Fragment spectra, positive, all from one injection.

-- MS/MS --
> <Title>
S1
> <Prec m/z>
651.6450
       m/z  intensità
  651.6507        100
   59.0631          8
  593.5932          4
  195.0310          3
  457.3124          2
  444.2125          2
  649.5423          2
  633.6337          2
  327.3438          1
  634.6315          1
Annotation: Tentative composition C42H84NO3+. What was isolated is the M+1 isotope of that ion. Observed at 8.3 min.

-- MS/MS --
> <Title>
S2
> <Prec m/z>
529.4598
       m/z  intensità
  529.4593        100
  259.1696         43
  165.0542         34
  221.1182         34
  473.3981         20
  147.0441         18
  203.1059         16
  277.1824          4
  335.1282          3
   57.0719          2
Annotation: [M+H]+ of C35H60O3; a weak lead is CCCCCCCCCCCCCCCCCCOC(=O)C=Cc1cc(C(C)(C)C)c(O)c(C(C)(C)C)c1 or something close to it. Estimated probability 0.68. Observed at 8.5 min.
Peak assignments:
  147.0441: C9H7O2+
  165.0542: C9H9O3+
  203.1059: C13H15O2+
  221.1182: C13H17O3+
  259.1696: C17H23O2+
  473.3981: C31H53O3+
  529.4593: precursor
Ranked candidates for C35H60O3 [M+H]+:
  0.68 CCCCCCCCCCCCCCCCCCOC(=O)C=Cc1cc(C(C)(C)C)c(O)c(C(C)(C)C)c1
  0.32 something else

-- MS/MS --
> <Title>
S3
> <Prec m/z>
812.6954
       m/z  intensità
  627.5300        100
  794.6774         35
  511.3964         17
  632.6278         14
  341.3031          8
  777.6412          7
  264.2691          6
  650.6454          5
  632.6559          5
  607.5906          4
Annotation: Tentative composition C48H94NO8+. Observed at 8.5 min.

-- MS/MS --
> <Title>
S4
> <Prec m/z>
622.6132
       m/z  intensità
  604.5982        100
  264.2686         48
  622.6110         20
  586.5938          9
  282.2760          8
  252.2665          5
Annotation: Tentative composition C40H80NO3+. Another ion of the same compound would help confirm this. Observed at 8.6 min.

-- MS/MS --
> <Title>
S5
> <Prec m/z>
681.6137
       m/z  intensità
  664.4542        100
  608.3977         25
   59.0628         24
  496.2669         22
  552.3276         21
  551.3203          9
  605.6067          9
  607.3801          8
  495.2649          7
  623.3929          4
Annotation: Tentative composition C41H81N2O5+. A better scan would help confirm this. Some main peaks are unassigned, so the spectrum may be mixed. Observed at 8.6 min.

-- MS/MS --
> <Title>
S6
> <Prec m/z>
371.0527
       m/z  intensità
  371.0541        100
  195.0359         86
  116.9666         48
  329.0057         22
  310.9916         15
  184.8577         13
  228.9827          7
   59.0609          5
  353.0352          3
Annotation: Reads as metal adduct ion. Estimated probability 0.78. Observed at 8.6 min.

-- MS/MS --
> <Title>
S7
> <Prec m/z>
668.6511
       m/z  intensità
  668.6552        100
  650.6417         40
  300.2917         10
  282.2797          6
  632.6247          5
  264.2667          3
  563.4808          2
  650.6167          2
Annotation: Tentatively the lipid Cer 42:0;O3 (C42H85NO4, [M+H]+). Estimated probability 0.65. Observed at 8.8 min.
Peak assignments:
  264.2667: C18H34N+
  282.2797: C18H36NO+
  650.6417: C42H84NO3+
  668.6552: precursor

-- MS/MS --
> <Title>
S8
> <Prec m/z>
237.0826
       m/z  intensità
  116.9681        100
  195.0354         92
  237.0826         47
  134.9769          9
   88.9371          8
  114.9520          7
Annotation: Reads as calcium adduct ion (CaC8H21O3S+). Estimated probability 0.93. Observed at 8.8 min.

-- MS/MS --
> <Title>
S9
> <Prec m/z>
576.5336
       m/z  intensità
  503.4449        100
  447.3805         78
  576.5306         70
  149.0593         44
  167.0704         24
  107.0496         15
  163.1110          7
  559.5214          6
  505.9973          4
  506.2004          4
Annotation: [M+NH4]+ of C37H66O3; a weak lead is icosyl 3-(3,5-ditert-butyl-4-hydroxyphenyl)propanoate, CCCCCCCCCCCCCCCCCCCCOC(=O)CCc1cc(C(C)(C)C)c(O)c(C(C)(C)C)c1 or something close to it. Likely class: Fatty Acyls. Estimated probability 0.54. Observed at 8.8 min.
Peak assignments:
  107.0496: C7H7O+
  149.0593: C9H9O2+
  163.1110: C11H15O+
  167.0704: C9H11O3+
  447.3805: C29H51O3+
  503.4449: C33H59O3+
  576.5306: precursor
Ranked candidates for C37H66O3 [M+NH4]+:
  0.54 icosyl 3-(3,5-ditert-butyl-4-hydroxyphenyl)propanoate, CCCCCCCCCCCCCCCCCCCCOC(=O)CCc1cc(C(C)(C)C)c(O)c(C(C)(C)C)c1
  0.04 CCCCCCCCCCCCCCc1c(CCC(=O)OCCCCCCCCCC)ccc(O)c1C(C)(C)C
  0.03 icosan-9-yl 3-(3,5-ditert-butyl-4-hydroxyphenyl)propanoate, CCCCCCCCCCCC(CCCCCCCC)OC(=O)CCc1cc(C(C)(C)C)c(O)c(C(C)(C)C)c1
  0.39 something else

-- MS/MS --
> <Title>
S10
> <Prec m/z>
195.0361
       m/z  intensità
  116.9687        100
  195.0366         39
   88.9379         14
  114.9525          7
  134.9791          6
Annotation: Reads as inorganic or metal-containing ion. Estimated probability 0.80. Observed at 8.9 min.

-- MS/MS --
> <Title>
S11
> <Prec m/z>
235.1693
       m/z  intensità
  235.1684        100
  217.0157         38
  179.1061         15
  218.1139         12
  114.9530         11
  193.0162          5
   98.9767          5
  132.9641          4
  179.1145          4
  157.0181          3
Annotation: Likely formula C15H22O2 ([M+H]+, ion C15H23O2+). Observed at 8.9 min.

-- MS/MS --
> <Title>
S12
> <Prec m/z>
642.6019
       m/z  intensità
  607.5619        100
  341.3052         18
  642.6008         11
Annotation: Tentative composition C39H80NO5+. Observed at 8.9 min.
Peak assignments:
  341.3052: C21H41O3+
  607.5619: C39H75O4+
  642.6008: precursor

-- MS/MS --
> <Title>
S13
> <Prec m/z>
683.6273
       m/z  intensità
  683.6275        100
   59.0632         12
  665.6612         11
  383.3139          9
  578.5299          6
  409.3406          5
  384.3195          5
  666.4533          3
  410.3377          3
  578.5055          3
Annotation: Ion formula C41H83N2O5+; adduct and structure open. Another ion of the same compound would help confirm this. Observed at 8.9 min.

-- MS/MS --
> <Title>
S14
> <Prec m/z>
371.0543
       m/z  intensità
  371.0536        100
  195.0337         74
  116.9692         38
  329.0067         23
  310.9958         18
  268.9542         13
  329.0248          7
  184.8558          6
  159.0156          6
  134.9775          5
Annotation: Reads as metal adduct ion. Estimated probability 0.78. Observed at 9.0 min.

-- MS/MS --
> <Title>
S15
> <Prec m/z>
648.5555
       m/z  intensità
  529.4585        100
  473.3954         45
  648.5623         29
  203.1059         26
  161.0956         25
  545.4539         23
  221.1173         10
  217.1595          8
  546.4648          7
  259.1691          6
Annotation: Tentative composition C40H74NO5+. Estimated probability 0.59. Observed at 9.0 min.
Peak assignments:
  161.0956: C11H13O+
  203.1059: C13H15O2+
  217.1595: C15H21O+
  221.1173: C13H17O3+
  259.1691: C17H23O2+
  529.4585: C35H61O3+
  545.4539: C35H61O4+
  546.4648: C38H60NO+
  648.5623: precursor

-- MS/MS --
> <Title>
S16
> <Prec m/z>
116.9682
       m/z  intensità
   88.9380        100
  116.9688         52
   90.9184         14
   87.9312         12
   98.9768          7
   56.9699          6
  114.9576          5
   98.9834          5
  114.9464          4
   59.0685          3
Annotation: Reads as inorganic or metal-containing ion. Estimated probability 0.80. Observed at 9.0 min.

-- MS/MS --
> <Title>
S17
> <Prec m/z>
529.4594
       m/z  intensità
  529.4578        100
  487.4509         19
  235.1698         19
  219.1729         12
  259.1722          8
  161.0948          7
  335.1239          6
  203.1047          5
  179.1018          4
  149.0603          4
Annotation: Tentative composition C35H61O3+. A better scan would help confirm this. Estimated probability 0.69. Observed at 9.0 min.
Peak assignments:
  149.0603: C9H9O2+
  219.1729: C15H23O+
  235.1698: C15H23O2+
  487.4509: C33H59O2+
  529.4578: precursor
Ranked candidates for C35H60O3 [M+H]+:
  0.29 CCCCCCCCCCCCCCCCCCOC(=O)C=Cc1cc(C(C)(C)C)c(O)c(C(C)(C)C)c1
  0.71 something else

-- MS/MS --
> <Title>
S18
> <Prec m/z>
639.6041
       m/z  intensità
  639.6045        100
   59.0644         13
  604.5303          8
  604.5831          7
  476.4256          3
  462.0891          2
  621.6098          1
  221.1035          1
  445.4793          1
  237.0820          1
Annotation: Ion formula C42H80NaO2+; adduct and structure open. Another ion of the same compound would help confirm this. Observed at 9.0 min.

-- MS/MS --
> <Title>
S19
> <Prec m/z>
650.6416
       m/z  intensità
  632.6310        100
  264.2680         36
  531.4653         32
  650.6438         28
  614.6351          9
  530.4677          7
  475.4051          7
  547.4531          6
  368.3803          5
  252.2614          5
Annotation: Probably Cer 42:1;O2, C42H83NO3, as [M+H]+. Estimated probability 0.80. Observed at 9.0 min.
Peak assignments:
  264.2680: C18H34N+
  632.6310: C42H82NO2+
  650.6438: precursor

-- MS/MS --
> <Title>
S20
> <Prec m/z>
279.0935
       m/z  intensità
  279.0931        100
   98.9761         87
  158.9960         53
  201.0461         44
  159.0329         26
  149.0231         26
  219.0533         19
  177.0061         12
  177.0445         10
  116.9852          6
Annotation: Ion formula C18H16OP+; adduct and structure open. Some main peaks are unassigned, so the spectrum may be mixed. Observed at 9.1 min.

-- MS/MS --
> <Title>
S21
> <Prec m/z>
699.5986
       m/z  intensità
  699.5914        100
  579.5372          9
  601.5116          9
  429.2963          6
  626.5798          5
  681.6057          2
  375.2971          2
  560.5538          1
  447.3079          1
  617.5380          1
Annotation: Reads as inorganic or metal-containing ion. Estimated probability 0.80. Observed at 9.1 min.

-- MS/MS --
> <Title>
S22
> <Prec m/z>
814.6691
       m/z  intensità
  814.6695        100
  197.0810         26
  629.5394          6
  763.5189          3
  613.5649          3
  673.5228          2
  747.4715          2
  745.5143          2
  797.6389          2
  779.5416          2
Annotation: Tentative composition C54H88NO4+. Likely class: Prenol lipids. Estimated probability 0.65. Observed at 9.2 min.
Peak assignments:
  197.0810: C10H13O4+
  629.5394: C40H71NO4+•
  673.5228: C45H69O4+
  797.6389: C54H85O4+
  814.6695: precursor

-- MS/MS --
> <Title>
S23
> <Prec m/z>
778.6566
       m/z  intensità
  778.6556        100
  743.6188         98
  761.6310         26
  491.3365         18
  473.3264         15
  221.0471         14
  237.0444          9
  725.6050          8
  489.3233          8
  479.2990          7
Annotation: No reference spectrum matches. Formula: undetermined. Mass differences fit NH3 to 761.6310, H2O + NH3 to 743.6188. Observed at 9.2 min.

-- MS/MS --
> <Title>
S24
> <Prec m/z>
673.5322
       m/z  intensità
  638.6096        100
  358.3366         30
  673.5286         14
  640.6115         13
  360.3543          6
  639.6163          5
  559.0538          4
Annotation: Reads as inorganic or metal-containing ion. Estimated probability 0.80. Observed at 9.3 min.

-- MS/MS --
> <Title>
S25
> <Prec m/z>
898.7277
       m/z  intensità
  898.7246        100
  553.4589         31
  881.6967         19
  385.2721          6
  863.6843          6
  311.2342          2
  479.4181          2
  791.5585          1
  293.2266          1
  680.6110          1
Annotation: Tentative composition C59H96NO5+. Observed at 9.4 min.
Peak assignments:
  293.2266: C22H29+
  385.2721: C25H37O3+
  553.4589: C37H61O3+
  881.6967: C59H93O5+
  898.7246: precursor

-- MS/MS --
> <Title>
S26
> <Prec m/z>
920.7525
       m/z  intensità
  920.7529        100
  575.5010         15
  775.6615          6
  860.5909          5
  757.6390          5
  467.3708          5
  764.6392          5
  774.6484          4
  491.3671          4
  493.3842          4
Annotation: Tentative composition C55H102NO9+. This spectrum alone may not be enough to confirm it. Estimated probability 0.63. Observed at 9.7 min.
Peak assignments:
  467.3708: C28H51O5+
  491.3671: C37H47+
  493.3842: C37H49+
  575.5010: C37H67O4+
  764.6392: C46H86NO7+
  774.6484: C44H88NO9+
  920.7529: precursor

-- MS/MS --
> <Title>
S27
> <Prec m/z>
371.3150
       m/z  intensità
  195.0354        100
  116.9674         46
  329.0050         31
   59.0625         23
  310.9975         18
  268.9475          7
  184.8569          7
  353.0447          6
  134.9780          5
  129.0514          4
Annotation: Tentative composition C22H43O4+. This spectrum alone may not be enough to confirm it. Some main peaks are unassigned, so the spectrum may be mixed. Observed at 9.8 min.

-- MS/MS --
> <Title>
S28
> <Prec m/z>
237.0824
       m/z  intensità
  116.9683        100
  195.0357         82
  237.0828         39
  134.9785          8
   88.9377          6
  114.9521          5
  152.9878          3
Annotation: Reads as calcium adduct ion (CaC8H21O3S+). Estimated probability 0.93. Observed at 9.8 min.

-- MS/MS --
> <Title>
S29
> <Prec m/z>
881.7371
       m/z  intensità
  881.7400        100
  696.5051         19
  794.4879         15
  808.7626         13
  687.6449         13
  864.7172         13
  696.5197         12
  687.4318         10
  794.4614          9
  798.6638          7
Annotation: Tentative composition C56H98NO6+. What was isolated is the M+1 isotope of that ion. Observed at 9.9 min.

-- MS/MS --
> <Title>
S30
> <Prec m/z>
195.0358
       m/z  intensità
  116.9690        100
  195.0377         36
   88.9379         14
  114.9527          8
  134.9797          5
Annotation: Reads as inorganic or metal-containing ion. Estimated probability 0.80. Observed at 9.9 min.

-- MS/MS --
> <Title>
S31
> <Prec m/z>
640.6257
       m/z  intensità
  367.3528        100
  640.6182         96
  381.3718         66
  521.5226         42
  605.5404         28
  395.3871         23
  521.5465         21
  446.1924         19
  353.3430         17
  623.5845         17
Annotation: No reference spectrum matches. Formula: undetermined. Observed at 9.9 min.

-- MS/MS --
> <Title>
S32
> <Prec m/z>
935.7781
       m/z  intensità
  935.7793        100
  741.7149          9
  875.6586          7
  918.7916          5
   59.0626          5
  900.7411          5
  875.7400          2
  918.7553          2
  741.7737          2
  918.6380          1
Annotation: Tentative composition C59H103N2O6+. Another ion of the same compound would help confirm this. Observed at 10.2 min.

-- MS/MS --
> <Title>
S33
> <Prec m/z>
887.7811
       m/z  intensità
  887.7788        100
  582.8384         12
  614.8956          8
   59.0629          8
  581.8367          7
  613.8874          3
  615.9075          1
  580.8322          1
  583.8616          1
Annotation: Ion formula C55H103N2O6+; adduct and structure open. Another ion of the same compound would help confirm this. Observed at 10.2 min.

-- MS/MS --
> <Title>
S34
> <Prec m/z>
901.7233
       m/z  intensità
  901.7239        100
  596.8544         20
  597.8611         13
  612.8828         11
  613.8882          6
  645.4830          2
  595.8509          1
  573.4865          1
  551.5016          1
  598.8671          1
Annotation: Ion formula C57H98NaO6+; adduct and structure open. Another ion of the same compound would help confirm this. Observed at 10.4 min.

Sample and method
Species: Mus musculus
Material: Retina
Genotype: db/m control
Health: control
Method: positive ion mode
Title: Metabolomics Workbench ST000667 - GNPS - Diabetic Microvascular Plasma/Tissue Comparison
